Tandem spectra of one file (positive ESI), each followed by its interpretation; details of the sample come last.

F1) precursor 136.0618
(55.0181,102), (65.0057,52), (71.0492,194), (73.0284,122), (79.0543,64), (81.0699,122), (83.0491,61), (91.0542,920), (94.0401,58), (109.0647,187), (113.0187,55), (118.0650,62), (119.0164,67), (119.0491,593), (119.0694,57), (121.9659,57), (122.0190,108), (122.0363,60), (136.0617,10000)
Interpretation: Tentative composition C5H6N5+. RT 0.4 min.

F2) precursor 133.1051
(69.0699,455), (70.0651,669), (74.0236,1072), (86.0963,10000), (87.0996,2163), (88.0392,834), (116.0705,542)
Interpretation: C6H14NO2+; most likely C6H13NO2 as [M+H]+. No structure assigned. Class: Carboxylic acids and derivatives. What was isolated is the M+1 isotope of that ion. RT 0.4 min.

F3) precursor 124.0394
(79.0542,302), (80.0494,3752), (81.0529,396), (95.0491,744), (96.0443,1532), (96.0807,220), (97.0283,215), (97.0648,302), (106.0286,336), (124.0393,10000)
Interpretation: [M+H]+ of C6H5NO2, probably nicotinic acid, O=C(O)c1cccnc1. Class: Pyridines and derivatives. RT 0.4 min.
Candidates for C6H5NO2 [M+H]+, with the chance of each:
  0.87 nicotinic acid, O=C(O)c1cccnc1
  0.13 none of these
Peak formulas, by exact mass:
  m/z 80.0494 C5H6N+ loss of CO2
  m/z 96.0443 C5H6NO+ loss of CO
  m/z 97.0283 C5H5O2+ loss of HCN
  m/z 106.0286 C6H4NO+ loss of H2O
  m/z 124.0393 C6H6NO2+ precursor

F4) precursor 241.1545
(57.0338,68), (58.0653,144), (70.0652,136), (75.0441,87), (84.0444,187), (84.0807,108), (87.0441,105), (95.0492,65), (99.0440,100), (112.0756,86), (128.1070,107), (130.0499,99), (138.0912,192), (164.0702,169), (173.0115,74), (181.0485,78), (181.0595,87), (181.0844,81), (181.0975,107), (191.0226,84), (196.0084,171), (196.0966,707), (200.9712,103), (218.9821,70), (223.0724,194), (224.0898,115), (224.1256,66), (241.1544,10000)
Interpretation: C12H21N2O3+; most likely C12H17NO3 as [M+NH4]+. No structure assigned. RT 0.4 min.
Peak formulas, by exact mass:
  m/z 57.0338 C3H5O+
  m/z 58.0653 C3H8N+
  m/z 70.0652 C4H8N+
  m/z 75.0441 C3H7O2+
  m/z 84.0444 C4H6NO+
  m/z 84.0807 C5H10N+
  m/z 87.0441 C4H7O2+
  m/z 95.0492 C6H7O+
  m/z 99.0440 C5H7O2+
  m/z 112.0756 C6H10NO+
  m/z 128.1070 C7H14NO+
  m/z 130.0499 C5H8NO3+
  m/z 138.0912 C8H12NO+
  m/z 164.0702 C9H10NO2+ loss of C3H11NO
  m/z 181.0975 C9H13N2O2+ loss of C3H8O
  m/z 196.0966 C10H14NO3+ loss of C2H7N
  m/z 241.1544 C12H21N2O3+ precursor

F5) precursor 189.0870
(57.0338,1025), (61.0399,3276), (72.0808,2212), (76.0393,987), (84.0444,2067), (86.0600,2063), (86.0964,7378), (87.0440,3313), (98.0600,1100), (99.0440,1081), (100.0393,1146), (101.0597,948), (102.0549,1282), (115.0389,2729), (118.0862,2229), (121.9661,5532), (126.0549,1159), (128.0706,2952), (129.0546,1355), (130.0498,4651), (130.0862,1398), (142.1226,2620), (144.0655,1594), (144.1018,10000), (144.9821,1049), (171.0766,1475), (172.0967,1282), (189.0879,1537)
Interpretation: C7H13N2O4+; most likely C7H12N2O4 as [M+H]+. No structure assigned. RT 0.4 min.
Peak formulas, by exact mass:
  m/z 57.0338 C3H5O+
  m/z 72.0808 C4H10N+
  m/z 76.0393 C2H6NO2+
  m/z 84.0444 C4H6NO+
  m/z 86.0600 C4H8NO+
  m/z 86.0964 C5H12N+
  m/z 87.0440 C4H7O2+
  m/z 98.0600 C5H8NO+ loss of C2H5NO3
  m/z 99.0440 C5H7O2+ loss of C2H6N2O2
  m/z 100.0393 C4H6NO2+ loss of C3H7NO2
  m/z 101.0597 C5H9O2+ loss of C2H4N2O2
  m/z 102.0549 C4H8NO2+ loss of C3H5NO2
  m/z 115.0389 C5H7O3+ loss of C2H6N2O
  m/z 118.0862 C5H12NO2+ loss of C2HNO2
  m/z 126.0549 C6H8NO2+ loss of CH5NO2
  m/z 128.0706 C6H10NO2+ loss of CH3NO2
  m/z 129.0546 C6H9O3+ loss of CH4N2O
  m/z 130.0498 C5H8NO3+ loss of C2H5NO
  m/z 130.0862 C6H12NO2+ loss of CHNO2
  m/z 144.0655 C6H10NO3+ loss of CH3NO
  m/z 171.0766 C7H11N2O3+ loss of H2O
  m/z 189.0879 C7H13N2O4+ precursor

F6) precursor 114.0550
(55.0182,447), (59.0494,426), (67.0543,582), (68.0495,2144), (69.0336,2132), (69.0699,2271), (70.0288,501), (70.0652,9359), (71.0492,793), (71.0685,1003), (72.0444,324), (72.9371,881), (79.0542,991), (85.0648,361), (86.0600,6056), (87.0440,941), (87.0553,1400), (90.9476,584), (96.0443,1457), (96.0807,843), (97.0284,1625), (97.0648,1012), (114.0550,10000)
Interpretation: C5H8NO2+; most likely C5H7NO2 as [M+H]+. No structure assigned. RT 0.4 min.
Candidates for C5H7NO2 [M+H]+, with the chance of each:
  0.04 Glutarimide, O=C1CCCC(=O)N1
  0.04 3-methyl-1H-pyrrole-2,5-diol, Cc1cc(O)[nH]c1O
  0.04 4-cyanobutanoic acid, N#CCCCC(=O)O
  0.88 none of these
Peak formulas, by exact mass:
  m/z 55.0182 C3H3O+ loss of C2H5NO
  m/z 59.0494 C3H7O+ loss of C2HNO
  m/z 68.0495 C4H6N+ loss of CH2O2
  m/z 69.0336 C4H5O+ loss of CH3NO
  m/z 70.0288 C3H4NO+ loss of C2H4O
  m/z 70.0652 C4H8N+ loss of CO2
  m/z 71.0492 C4H7O+ loss of HNCO
  m/z 86.0600 C4H8NO+ loss of CO
  m/z 87.0440 C4H7O2+ loss of HCN
  m/z 96.0443 C5H6NO+ loss of H2O
  m/z 97.0284 C5H5O2+ loss of NH3
  m/z 114.0550 C5H8NO2+ precursor

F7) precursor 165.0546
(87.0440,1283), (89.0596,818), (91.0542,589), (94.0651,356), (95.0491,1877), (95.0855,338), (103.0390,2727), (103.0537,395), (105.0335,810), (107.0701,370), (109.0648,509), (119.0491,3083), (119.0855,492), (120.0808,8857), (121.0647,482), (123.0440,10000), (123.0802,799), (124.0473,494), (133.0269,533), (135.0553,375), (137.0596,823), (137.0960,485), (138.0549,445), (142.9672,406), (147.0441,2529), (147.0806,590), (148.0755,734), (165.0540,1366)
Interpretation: Neutral losses: H2O to 147.0441, C2H2O to 123.0440, CH2O2 to 119.0491. Low-mass fragments fit 123.0440 C7H7O2+, 109.0648 C7H9O+, 95.0491 C6H7O+, 91.0542 C7H7+, 89.0596 C4H9O2+, 87.0440 C4H7O2+. RT 0.4 min.

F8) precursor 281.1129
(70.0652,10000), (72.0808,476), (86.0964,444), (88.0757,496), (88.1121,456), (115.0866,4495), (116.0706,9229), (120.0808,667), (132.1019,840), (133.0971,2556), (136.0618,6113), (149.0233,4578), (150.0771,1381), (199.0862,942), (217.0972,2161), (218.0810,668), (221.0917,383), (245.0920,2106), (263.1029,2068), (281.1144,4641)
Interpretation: [M+H]+ of C13H16N2O5; a weak lead is NCCCC(NC(=O)c1ccccc1C(=O)O)C(=O)O or something close to it. Class: Benzene and substituted derivatives. RT 0.5 min.
Candidates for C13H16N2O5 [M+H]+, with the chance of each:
  0.21 NCCCC(NC(=O)c1ccccc1C(=O)O)C(=O)O
  0.79 none of these
Peak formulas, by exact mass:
  m/z 70.0652 C4H8N+
  m/z 72.0808 C4H10N+
  m/z 86.0964 C5H12N+
  m/z 88.0757 C4H10NO+
  m/z 115.0866 C5H11N2O+
  m/z 116.0706 C5H10NO2+
  m/z 120.0808 C8H10N+
  m/z 133.0971 C5H13N2O2+
  m/z 149.0233 C8H5O3+
  m/z 199.0862 C12H11N2O+ loss of CH6O4
  m/z 217.0972 C12H13N2O2+ loss of CH2O2 + H2O
  m/z 218.0810 C12H12NO3+ loss of CH5NO2
  m/z 245.0920 C13H13N2O3+ loss of 2 H2O
  m/z 263.1029 C13H15N2O4+ loss of H2O
  m/z 281.1144 C13H17N2O5+ precursor

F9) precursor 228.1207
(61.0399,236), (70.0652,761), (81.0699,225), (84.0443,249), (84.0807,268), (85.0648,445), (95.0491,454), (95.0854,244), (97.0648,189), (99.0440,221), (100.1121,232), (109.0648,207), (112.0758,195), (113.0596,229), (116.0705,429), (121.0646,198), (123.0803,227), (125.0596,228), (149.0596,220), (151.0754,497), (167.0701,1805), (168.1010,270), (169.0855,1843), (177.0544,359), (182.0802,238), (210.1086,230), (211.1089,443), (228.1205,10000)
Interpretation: Low-mass fragments fit 116.0705 C5H10NO2+, 100.1121 C6H14N+, 85.0648 C5H9O+, 84.0807 C5H10N+, 70.0652 C4H8N+. Commonly read as 70.0652 (proline immonium), though other structures fit. RT 0.5 min.

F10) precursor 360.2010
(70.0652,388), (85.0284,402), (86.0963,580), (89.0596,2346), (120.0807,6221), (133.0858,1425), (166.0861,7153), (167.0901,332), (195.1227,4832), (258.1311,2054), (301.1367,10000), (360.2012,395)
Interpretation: Low-mass fragments fit 133.0858 C6H13O3+, 120.0807 C8H10N+, 89.0596 C4H9O2+, 86.0963 C5H12N+. Commonly read as 120.0807 (phenylalanine immonium), 89.0596 (polyethylene glycol unit), though other structures fit. RT 0.5 min.

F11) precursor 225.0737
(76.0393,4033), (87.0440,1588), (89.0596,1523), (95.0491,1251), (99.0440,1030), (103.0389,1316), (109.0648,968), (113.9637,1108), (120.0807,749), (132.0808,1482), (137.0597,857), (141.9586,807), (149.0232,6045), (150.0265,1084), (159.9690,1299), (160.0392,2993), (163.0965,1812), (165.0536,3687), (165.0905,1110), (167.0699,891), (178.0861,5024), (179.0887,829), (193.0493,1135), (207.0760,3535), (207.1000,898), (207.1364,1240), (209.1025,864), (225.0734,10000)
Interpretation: Neutral losses: C2H4O2 to 165.0536. Low-mass fragments fit 132.0808 C9H10N+, 120.0807 C8H10N+, 109.0648 C7H9O+, 103.0389 C4H7O3+, 99.0440 C5H7O2+, 95.0491 C6H7O+, 89.0596 C4H9O2+, 87.0440 C4H7O2+, 76.0393 C2H6NO2+. Commonly read as 89.0596 (polyethylene glycol unit), though other structures fit. RT 0.6 min.

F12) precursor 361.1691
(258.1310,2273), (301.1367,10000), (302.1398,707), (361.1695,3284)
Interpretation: Ranked ion formulas (unconfirmed): C18H25N4O2S+ (76% of fragment height). RT 0.6 min.

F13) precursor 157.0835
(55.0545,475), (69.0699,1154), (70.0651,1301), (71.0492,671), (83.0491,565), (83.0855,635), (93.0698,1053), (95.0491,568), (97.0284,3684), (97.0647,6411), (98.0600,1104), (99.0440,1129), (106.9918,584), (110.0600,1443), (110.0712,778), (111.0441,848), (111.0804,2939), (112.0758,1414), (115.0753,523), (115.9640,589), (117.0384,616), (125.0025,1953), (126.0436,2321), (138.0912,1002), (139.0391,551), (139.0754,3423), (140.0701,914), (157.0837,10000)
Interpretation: Low-mass fragments fit 115.0753 C6H11O2+, 112.0758 C6H10NO+, 111.0441 C6H7O2+, 110.0712 C5H8N3+, 110.0600 C6H8NO+, 99.0440 C5H7O2+, 98.0600 C5H8NO+, 97.0284 C5H5O2+, 83.0491 C5H7O+. RT 0.6 min.

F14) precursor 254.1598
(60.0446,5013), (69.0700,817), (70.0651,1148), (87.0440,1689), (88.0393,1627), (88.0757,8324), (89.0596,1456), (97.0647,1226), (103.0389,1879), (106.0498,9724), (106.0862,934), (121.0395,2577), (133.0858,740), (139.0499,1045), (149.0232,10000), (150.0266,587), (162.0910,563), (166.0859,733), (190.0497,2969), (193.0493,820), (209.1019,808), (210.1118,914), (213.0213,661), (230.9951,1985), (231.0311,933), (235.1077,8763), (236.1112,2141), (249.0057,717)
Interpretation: Ion formula C10H24NO6+; adduct and structure open. This scan alone may not settle the call. RT 0.6 min.
Peak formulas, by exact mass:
  m/z 69.0700 C5H9+
  m/z 87.0440 C4H7O2+
  m/z 89.0596 C4H9O2+
  m/z 97.0647 C6H9O+
  m/z 103.0389 C4H7O3+
  m/z 133.0858 C6H13O3+
  m/z 166.0859 C9H12NO2+ loss of CH12O4
  m/z 209.1019 C8H17O6+ loss of C2H7N

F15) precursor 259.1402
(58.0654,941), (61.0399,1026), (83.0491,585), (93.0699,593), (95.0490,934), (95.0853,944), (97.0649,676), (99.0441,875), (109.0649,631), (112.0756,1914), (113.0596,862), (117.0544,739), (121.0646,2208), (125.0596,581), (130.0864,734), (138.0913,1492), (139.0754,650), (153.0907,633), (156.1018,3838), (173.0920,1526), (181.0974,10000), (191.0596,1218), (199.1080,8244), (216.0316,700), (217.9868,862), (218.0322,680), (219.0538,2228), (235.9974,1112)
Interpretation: Ranked ion formulas (unconfirmed): C10H19N4O4+ (79% of fragment height). Low-mass fragments fit 173.0920 C7H13N2O3+, 156.1018 C8H14NO2+, 139.0754 C8H11O2+, 138.0913 C8H12NO+, 130.0864 C6H12NO2+, 125.0596 C7H9O2+, 121.0646 C8H9O+, 113.0596 C6H9O2+, 112.0756 C6H10NO+, 109.0649 C7H9O+, 99.0441 C5H7O2+, 97.0649 C6H9O+, 95.0853 C7H11+, 95.0490 C6H7O+, 93.0699 C7H9+, 83.0491 C5H7O+, 58.0654 C3H8N+. RT 0.6 min.

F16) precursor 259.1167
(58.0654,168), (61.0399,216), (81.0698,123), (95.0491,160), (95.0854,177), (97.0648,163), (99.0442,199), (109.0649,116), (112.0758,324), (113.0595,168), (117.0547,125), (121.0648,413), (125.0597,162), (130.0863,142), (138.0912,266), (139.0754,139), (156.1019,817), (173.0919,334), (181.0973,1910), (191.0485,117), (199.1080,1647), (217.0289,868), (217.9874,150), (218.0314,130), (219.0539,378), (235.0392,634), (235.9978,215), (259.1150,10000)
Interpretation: Low-mass fragments fit 156.1019 C8H14NO2+, 139.0754 C8H11O2+, 138.0912 C8H12NO+, 130.0863 C6H12NO2+, 125.0597 C7H9O2+, 121.0648 C8H9O+, 117.0547 C5H9O3+, 113.0595 C6H9O2+, 112.0758 C6H10NO+, 109.0649 C7H9O+, 99.0442 C5H7O2+, 97.0648 C6H9O+, 95.0854 C7H11+, 95.0491 C6H7O+, 81.0698 C6H9+, 58.0654 C3H8N+. RT 0.7 min.

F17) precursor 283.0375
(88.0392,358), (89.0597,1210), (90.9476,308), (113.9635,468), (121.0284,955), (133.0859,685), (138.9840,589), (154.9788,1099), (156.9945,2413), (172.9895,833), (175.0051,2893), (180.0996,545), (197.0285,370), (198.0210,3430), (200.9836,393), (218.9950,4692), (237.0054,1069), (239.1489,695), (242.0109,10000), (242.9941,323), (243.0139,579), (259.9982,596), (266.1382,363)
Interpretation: Reads as iron adduct ion (FeC10H15N2O4+). RT 0.7 min.

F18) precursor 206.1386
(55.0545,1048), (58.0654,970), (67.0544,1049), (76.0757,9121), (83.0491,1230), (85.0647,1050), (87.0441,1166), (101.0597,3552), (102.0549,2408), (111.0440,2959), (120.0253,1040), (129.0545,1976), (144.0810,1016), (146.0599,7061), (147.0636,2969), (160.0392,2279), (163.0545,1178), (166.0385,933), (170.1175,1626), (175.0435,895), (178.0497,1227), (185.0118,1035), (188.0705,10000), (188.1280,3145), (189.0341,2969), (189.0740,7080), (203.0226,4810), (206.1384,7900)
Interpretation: Ion formula C9H20NO4+; adduct and structure open. RT 0.7 min.

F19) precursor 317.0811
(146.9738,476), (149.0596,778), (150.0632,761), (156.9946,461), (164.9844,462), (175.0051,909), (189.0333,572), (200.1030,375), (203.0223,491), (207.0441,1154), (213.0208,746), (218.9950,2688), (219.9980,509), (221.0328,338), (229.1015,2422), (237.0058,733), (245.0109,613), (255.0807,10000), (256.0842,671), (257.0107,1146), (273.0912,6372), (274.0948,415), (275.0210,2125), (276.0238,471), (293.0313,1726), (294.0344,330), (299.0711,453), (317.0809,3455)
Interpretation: Ranked ion formulas (unconfirmed): C20H13O4+ (43% of fragment height). The first would be C20H12O4 as [M+H]+. If C20H13O4+: assigned ions: 299.0711 C20H11O3+, 273.0912 C19H13O2+, 255.0807 C19H11O+, 229.1015 C18H13+. Neutral losses: CO2 to 273.0912. RT 0.7 min.

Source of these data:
Source given for the study: built environment
Mass spectrometer: Q Exactive
Preparation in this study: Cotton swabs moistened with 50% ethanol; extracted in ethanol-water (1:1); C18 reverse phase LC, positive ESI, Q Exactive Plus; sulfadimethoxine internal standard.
Material: metal surface swab
Method: C18 positive ESI Q Exactive Plus
Setting: teaching building
Surface location: stair_handrail
Extract: 50% ethanol
Project: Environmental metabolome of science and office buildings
Keywords: built environment
MassIVE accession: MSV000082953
